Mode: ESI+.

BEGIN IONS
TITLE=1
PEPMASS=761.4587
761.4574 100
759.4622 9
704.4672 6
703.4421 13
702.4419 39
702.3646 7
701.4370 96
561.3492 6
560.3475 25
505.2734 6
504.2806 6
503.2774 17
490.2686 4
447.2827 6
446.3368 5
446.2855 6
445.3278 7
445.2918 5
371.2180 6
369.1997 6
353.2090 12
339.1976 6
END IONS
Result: Precursor loses C2H4O2 to 701.4370. Main product ions: 505.2734 C26H42NaO8+, 371.2180 C21H32NaO4+. Ion formula probably C44H66NaO9+. Confidence 0.55. RT 8.1 min.

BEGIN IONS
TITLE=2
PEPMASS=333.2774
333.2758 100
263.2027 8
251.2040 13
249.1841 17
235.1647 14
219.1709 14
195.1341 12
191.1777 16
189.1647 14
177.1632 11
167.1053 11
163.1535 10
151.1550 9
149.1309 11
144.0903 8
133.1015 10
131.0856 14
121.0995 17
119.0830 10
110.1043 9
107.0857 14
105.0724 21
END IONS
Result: Ion formula probably C22H37O2+. RT 8.4 min.

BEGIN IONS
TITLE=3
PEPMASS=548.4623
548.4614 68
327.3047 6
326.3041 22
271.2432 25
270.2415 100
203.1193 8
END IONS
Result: C32H63NNaO4+; most likely C32H63NO4 as [M+Na]+. No structure assigned. Likely class: Fatty Acyls. This ion alone may not settle the call. Confidence 0.84. RT 11.0 min.

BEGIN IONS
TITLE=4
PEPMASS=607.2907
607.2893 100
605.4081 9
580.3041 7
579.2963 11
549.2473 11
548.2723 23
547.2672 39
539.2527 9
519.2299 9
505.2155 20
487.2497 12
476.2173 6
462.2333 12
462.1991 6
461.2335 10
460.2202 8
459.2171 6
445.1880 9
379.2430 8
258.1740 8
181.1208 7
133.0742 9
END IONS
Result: Precursor loses CO to 579.2963, C2H4O2 to 547.2672, C6H10O4 to 461.2335. Ion formula probably C36H39N4O5+. Confidence 0.74. RT 9.1 min.

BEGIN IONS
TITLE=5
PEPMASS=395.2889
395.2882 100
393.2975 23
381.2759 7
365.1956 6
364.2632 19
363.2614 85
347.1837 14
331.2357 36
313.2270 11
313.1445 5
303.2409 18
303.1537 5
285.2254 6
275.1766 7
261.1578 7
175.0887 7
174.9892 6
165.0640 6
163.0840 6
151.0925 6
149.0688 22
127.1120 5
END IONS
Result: Precursor loses CH4O to 363.2614. Small ions: 127.1120 C8H15O+. Tentative formulas, best first: C22H39N2O4+ 0.15. RT 8.2 min.

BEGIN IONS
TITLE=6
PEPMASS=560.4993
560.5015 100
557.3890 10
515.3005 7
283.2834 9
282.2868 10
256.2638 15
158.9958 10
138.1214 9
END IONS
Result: Composition C34H67NNaO3+; not identified further. This ion alone may not settle the call. RT 11.3 min.

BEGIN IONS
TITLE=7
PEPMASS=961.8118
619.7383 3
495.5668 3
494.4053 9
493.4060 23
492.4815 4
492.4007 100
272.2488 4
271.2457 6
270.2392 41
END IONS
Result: [2M+Na]+ of C28H55NO4; a weak lead is 2-[dodecanoyl(2-hydroxyethyl)amino]ethyl dodecanoate, CCCCCCCCCCCC(=O)OCCN(CCO)C(=O)CCCCCCCCCCC or something close to it. Likely class: Fatty Acyls. This ion alone may not settle the call. Confidence 0.54. RT 9.7 min.

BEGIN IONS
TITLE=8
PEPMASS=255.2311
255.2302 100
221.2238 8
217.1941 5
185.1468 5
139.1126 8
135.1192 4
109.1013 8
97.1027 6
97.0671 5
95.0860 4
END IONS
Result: Assigned ions: 109.1013 C8H13+, 95.0860 C7H11+. Ion formula probably C16H31O2+. RT 8.0 min.

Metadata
Sample origin: Alcyonacea (coral)
Instrument: maXis 4G
Preparation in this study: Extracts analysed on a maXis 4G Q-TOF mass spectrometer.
Material: coral extract
Method: maXis 4G, LC-MS/MS
Project: SIO coral
